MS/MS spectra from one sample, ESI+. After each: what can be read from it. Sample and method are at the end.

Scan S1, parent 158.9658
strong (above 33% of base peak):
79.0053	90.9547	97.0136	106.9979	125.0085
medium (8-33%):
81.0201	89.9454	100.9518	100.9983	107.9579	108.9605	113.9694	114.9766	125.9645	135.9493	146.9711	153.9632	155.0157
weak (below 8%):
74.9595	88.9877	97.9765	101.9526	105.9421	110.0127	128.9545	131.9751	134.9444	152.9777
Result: Reads as inorganic or metal-containing ion. (p = 0.80). RT = 9.5 min

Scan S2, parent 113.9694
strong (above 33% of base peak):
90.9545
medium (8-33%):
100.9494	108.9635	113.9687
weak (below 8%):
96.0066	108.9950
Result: Reads as inorganic or metal-containing ion. This scan alone may not settle the call. (p = 0.67). RT = 9.5 min

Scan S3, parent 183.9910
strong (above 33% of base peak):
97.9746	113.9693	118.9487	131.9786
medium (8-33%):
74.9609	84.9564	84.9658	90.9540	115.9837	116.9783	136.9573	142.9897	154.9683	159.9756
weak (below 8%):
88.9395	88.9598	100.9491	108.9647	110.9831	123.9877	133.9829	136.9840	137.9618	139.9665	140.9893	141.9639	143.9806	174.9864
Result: Reads as inorganic or metal-containing ion. (p = 0.80). RT = 9.5 min

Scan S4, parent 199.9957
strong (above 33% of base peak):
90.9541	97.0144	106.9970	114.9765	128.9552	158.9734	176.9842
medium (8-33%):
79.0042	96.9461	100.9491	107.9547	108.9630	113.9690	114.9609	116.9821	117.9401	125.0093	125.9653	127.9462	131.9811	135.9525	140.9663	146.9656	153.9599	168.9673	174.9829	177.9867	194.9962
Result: Reads as inorganic or metal-containing ion. This scan alone may not settle the call. (p = 0.78). RT = 9.6 min

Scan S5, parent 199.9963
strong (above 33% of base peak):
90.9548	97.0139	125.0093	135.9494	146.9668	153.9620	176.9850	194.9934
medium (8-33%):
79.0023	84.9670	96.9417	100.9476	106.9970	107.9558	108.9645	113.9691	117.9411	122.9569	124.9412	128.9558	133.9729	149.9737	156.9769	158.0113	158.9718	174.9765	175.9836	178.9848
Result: Reads as inorganic or metal-containing ion. (p = 0.80). RT = 9.6 min

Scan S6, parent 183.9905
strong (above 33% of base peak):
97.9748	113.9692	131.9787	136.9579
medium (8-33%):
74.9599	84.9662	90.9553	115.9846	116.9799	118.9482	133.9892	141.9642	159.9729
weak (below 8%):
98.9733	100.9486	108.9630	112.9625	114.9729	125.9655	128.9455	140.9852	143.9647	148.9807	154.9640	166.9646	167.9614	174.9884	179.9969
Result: Reads as inorganic or metal-containing ion. (p = 0.80). RT = 9.6 min

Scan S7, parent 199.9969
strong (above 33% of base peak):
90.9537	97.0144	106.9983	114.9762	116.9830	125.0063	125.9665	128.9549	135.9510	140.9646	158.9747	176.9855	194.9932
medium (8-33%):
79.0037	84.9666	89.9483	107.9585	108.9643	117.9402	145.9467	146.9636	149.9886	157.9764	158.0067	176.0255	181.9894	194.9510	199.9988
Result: Reads as inorganic or metal-containing ion. (p = 0.80). RT = 9.6 min

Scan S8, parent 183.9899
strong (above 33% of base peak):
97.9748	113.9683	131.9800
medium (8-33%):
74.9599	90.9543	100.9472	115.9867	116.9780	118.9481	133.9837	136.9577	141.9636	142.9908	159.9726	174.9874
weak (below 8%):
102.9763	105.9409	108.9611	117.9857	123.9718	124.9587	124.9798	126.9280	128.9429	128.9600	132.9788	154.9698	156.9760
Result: Reads as inorganic or metal-containing ion. (p = 0.80). RT = 9.6 min

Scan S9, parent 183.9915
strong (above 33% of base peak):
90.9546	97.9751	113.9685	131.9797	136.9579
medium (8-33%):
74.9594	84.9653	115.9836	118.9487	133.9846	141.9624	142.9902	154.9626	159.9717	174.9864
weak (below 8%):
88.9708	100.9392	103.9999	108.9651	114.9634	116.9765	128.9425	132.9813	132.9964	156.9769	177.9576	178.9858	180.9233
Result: Reads as inorganic or metal-containing ion. (p = 0.80). RT = 9.6 min

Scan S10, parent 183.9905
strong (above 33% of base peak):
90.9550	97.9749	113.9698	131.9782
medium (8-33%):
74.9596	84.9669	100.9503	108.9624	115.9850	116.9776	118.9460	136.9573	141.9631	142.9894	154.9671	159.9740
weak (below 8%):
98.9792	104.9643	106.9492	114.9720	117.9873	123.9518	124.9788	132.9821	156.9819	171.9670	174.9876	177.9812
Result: Reads as inorganic or metal-containing ion. (p = 0.80). RT = 9.6 min

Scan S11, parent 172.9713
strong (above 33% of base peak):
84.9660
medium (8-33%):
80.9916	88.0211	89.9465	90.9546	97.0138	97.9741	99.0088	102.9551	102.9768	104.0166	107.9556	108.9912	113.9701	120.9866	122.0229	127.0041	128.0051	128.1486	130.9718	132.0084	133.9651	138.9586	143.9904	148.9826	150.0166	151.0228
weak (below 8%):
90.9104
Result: Formula: undetermined. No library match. RT = 9.6 min

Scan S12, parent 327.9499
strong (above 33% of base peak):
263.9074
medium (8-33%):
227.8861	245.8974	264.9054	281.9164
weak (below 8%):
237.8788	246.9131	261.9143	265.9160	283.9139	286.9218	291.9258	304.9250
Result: Reads as inorganic or metal-containing ion. (p = 0.80). RT = 9.6 min

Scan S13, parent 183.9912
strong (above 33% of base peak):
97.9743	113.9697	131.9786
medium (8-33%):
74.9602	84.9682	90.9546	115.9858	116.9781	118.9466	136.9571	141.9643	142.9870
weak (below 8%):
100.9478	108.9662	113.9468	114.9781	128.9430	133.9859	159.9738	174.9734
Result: Reads as inorganic or metal-containing ion. (p = 0.80). RT = 9.7 min

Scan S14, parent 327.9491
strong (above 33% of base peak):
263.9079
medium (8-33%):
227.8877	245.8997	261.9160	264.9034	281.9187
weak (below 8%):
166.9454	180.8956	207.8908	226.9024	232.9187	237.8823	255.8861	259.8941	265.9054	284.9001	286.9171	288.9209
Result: Reads as inorganic or metal-containing ion. (p = 0.80). RT = 9.7 min

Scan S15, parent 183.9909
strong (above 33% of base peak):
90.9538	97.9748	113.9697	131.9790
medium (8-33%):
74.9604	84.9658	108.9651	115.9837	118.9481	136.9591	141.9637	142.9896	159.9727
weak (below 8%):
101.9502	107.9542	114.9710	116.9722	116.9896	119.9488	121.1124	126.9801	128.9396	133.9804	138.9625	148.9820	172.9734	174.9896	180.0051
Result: Reads as inorganic or metal-containing ion. (p = 0.80). RT = 9.7 min

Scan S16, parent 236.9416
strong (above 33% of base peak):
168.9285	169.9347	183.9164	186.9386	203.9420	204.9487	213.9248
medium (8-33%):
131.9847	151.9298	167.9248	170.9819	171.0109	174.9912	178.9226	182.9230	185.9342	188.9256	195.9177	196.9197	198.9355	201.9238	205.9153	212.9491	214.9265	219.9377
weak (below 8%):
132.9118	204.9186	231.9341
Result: Reads as inorganic or metal-containing ion. This scan alone may not settle the call. (p = 0.78). RT = 9.7 min

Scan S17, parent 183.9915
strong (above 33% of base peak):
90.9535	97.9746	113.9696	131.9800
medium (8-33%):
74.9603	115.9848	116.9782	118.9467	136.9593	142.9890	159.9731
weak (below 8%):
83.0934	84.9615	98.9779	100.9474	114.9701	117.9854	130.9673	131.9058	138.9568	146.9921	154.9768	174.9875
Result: Reads as inorganic or metal-containing ion. (p = 0.80). RT = 9.7 min

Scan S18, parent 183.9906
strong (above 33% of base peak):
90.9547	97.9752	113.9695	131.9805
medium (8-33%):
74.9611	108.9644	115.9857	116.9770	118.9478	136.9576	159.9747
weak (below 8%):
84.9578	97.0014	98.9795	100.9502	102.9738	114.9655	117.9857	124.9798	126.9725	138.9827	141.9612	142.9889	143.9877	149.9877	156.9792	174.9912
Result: Reads as inorganic or metal-containing ion. (p = 0.80). RT = 9.7 min

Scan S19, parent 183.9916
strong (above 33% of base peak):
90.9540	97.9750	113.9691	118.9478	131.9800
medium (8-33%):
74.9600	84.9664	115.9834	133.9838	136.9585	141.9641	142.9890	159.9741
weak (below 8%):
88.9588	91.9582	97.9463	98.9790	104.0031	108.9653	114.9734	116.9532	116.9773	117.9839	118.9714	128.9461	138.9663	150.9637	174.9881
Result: Reads as inorganic or metal-containing ion. (p = 0.80). RT = 9.7 min

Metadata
Acquired on: impact
Method: organic extract, LC-MS positive
Run type: blank
Data set: Leishmania major ear infection Apr 2017
